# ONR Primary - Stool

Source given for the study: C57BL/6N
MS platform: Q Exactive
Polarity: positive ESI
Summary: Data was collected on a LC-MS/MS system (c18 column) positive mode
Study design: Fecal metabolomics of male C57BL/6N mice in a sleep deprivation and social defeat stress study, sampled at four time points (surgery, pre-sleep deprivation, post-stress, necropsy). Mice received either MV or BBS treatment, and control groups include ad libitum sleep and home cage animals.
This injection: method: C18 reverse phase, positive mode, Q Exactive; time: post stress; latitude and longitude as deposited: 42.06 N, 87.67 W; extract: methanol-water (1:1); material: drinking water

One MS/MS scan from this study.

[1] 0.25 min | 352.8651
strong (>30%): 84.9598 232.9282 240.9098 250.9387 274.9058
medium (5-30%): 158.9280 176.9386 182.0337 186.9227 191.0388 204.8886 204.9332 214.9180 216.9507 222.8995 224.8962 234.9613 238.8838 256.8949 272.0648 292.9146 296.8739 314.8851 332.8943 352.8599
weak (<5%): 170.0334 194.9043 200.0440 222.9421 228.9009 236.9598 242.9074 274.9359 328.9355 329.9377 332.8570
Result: Reads as inorganic or metal-containing ion.
